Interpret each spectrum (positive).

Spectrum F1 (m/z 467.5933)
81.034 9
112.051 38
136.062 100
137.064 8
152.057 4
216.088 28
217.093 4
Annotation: Small ions: 136.062 C5H6N5+, 112.051 C4H6N3O+, 81.034 C5H5O+. Often a marker: 136.062 (protonated adenine); isomers are possible. tR 171 s.

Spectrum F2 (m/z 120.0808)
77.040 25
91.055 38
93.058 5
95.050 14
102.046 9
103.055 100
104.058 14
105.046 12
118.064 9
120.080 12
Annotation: Composition C8H10N+; not identified further. This scan alone may not settle the call. Confidence 0.98. tR 94 s.
Peak assignments: 91.055 C7H7+; 103.055 C8H7+; 120.080 C8H10N+ precursor

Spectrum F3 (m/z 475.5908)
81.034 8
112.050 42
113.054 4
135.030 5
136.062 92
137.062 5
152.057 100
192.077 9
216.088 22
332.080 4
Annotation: Small ions: 136.062 C5H6N5+, 135.030 C5H3N4O+, 112.050 C4H6N3O+, 81.034 C5H5O+. Often a marker: 136.062 (protonated adenine); isomers are possible. tR 171 s.

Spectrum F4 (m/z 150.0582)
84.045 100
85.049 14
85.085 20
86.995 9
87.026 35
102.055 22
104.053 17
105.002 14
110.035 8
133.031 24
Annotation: Composition C5H12NO2S+; not identified further. This scan alone may not settle the call. Confidence 0.96. tR 38 s.
Peak assignments: 84.045 C4H6NO+; 87.026 C4H7S+; 102.055 C4H8NO2+; 104.053 C4H10NS+

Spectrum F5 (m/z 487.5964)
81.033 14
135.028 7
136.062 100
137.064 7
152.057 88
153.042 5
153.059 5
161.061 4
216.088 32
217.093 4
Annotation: Small ions: 136.062 C5H6N5+, 81.033 C5H5O+. Often a marker: 136.062 (protonated adenine); isomers are possible. tR 174 s.

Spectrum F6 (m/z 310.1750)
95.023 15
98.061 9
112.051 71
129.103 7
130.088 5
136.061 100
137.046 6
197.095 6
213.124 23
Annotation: Best ion formula, uncertain: C15H24N3O4+. This scan alone may not settle the call. Confidence 0.51. tR 83 s.
Peak assignments: 95.023 C4H3N2O+; 112.051 C4H6N3O+; 129.103 C6H13N2O+; 136.061 C4H10NO4+; 213.124 C10H17N2O3+
Chance of each structure for C15H23N3O4 [M+H]+: Pro-Pro-Pro, O=C(O)C1CCCN1C(=O)C1CCCN1C(=O)C1CCCN1, p=33%; not listed, p=67%

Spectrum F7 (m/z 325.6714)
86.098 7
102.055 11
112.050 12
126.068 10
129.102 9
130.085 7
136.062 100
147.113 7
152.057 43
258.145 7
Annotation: Small ions: 112.050 C4H6N3O+, 102.055 C4H8NO2+. tR 91 s.

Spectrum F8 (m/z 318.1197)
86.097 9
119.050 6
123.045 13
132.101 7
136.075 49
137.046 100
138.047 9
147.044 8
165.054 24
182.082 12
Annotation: Small ions: 137.046 C5H5N4O+, 136.075 C8H10NO+, 123.045 C7H7O2+, 86.097 C5H12N+. Often a marker: 136.075 (tyrosine immonium); isomers are possible. Ranked ion formulas (unconfirmed): C14H16N5O4+ (score 0.44, explains 86%). tR 58 s.

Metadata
Organism or sample type: Kyphosus hawaiiensis
Instrument: maXis
Preparation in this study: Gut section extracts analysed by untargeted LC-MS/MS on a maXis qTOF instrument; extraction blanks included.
Treatment: mixed Sargassum and Gracilaria diet
Material: pyloric caeca
Setting: farmed
Dataset: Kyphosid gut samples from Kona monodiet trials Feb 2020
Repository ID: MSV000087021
